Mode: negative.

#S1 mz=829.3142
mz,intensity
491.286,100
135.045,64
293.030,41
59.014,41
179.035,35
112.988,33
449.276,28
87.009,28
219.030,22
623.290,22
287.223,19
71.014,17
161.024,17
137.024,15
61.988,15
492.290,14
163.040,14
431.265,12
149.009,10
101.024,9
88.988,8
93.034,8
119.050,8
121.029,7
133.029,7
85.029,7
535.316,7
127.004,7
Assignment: Best ion formula, uncertain: C38H53O20-. Confidence 0.87. Collision energy 27.5.
Annotated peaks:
  59.014 C2H3O2-
  71.014 C3H3O2-
  85.029 C4H5O2-
  87.009 C3H3O3-
  88.988 C2HO4-
  93.034 C6H5O-
  101.024 C4H5O3-
  112.988 C4HO4-
  119.050 C8H7O-
  121.029 C7H5O2-
  127.004 C5H3O4-
  133.029 C8H5O2-
  135.045 C8H7O2-
  137.024 C7H5O3-
  149.009 C4H5O6-
  161.024 C9H5O3-
  163.040 C9H7O3-
  179.035 C9H7O4-
  219.030 C11H7O5-
  287.223 C16H31O4-
  293.030 C13H9O8-
  431.265 C22H39O8-
  449.276 C22H41O9-

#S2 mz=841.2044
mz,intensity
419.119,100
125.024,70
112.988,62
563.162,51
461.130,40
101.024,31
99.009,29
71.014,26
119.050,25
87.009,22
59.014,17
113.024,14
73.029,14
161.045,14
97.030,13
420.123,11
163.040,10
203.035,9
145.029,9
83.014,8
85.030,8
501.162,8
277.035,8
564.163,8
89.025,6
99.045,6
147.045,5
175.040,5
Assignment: C36H41O23-; most likely C36H42O23 as [M-H]-. No structure assigned. Confidence 0.85. Collision energy 27.5.
Annotated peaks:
  59.014 C2H3O2-
  71.014 C3H3O2-
  73.029 C3H5O2-
  83.014 C4H3O2-
  85.030 C4H5O2-
  87.009 C3H3O3-
  89.025 C3H5O3-
  97.030 C5H5O2-
  99.009 C4H3O3-
  99.045 C5H7O2-
  101.024 C4H5O3-
  112.988 C4HO4-
  113.024 C5H5O3-
  119.050 C8H7O-
  125.024 C6H5O3-
  145.029 C9H5O2-
  147.045 C9H7O2-
  161.045 C6H9O5-
  163.040 C9H7O3-
  175.040 C10H7O3-
  203.035 C11H7O4-
  419.119 C17H23O12-
  461.130 C19H25O13-
  501.162 C22H29O13-
  563.162 C23H31O16-

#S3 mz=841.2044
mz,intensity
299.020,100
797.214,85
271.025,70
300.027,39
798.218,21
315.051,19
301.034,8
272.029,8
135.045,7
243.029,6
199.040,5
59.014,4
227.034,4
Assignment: Best ion formula, uncertain: C36H41O23-. Confidence 0.81. Collision energy 27.5.
Annotated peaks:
  59.014 C2H3O2-
  135.045 C8H7O2-
  199.040 C12H7O3-
  315.051 C16H11O7-

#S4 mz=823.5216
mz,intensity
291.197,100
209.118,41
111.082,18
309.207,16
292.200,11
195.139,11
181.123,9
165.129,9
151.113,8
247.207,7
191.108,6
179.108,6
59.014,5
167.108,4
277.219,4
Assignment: Low-mass fragments fit 165.129 C11H17O-, 151.113 C10H15O-, 111.082 C7H11O-. Formula: undetermined. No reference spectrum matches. Collision energy 27.5.

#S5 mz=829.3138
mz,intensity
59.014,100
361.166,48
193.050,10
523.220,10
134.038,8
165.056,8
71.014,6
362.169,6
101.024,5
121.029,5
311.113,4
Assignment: Low-mass fragments fit 101.024 C4H5O3-, 71.014 C3H3O2-, 59.014 C2H3O2-. Formula: undetermined. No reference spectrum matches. Collision energy 27.5.

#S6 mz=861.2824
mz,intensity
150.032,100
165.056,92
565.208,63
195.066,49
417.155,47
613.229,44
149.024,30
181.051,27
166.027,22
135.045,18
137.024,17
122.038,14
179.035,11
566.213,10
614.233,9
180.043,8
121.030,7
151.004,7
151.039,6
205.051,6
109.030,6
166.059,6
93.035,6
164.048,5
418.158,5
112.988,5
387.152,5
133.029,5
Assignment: C41H49O20-; most likely C41H50O20 as [M-H]-. No structure assigned. Confidence 0.80. Collision energy 27.5.
Annotated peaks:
  93.035 C6H5O-
  109.030 C6H5O2-
  112.988 C4HO4-
  121.030 C7H5O2-
  122.038 C7H6O2-•
  133.029 C8H5O2-
  135.045 C8H7O2-
  137.024 C7H5O3-
  149.024 C8H5O3-
  150.032 C8H6O3-•
  165.056 C9H9O3-
  166.027 C8H6O4-•
  179.035 C9H7O4-
  181.051 C9H9O4-
  195.066 C10H11O4-
  205.051 C11H9O4-
  387.152 C14H27O12-
  565.208 C31H33O10-
  613.229 C32H37O12-

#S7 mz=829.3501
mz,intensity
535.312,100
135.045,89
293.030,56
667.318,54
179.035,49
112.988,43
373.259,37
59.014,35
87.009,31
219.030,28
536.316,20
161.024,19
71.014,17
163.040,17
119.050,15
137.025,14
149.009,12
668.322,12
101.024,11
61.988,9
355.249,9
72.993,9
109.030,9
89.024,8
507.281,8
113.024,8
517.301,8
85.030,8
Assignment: C39H57O19-; most likely C39H58O19 as [M-H]-. No structure assigned. Confidence 0.87. Collision energy 27.5.
Annotated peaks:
  59.014 C2H3O2-
  71.014 C3H3O2-
  72.993 C2HO3-
  85.030 C4H5O2-
  87.009 C3H3O3-
  89.024 C3H5O3-
  101.024 C4H5O3-
  109.030 C6H5O2-
  112.988 C4HO4-
  113.024 C5H5O3-
  119.050 C8H7O-
  135.045 C8H7O2-
  137.025 C7H5O3-
  149.009 C4H5O6-
  161.024 C9H5O3-
  163.040 C9H7O3-
  179.035 C9H7O4-
  219.030 C11H7O5-
  293.030 C13H9O8-
  355.249 C20H35O5-
  507.281 C24H43O11-
  535.312 C26H47O11-

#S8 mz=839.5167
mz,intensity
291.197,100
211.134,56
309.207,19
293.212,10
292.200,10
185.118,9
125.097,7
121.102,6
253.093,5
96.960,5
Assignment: Low-mass fragments fit 125.097 C8H13O-, 121.102 C9H13-. Formula: undetermined. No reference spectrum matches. Collision energy 27.5.

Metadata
Study organism: Pterocarpus macrocarpus
Mass spectrometer: Q Exactive
Study: Reference metabolome of Pterocarpus macrocarpus, several tissues, redundant spectra removed
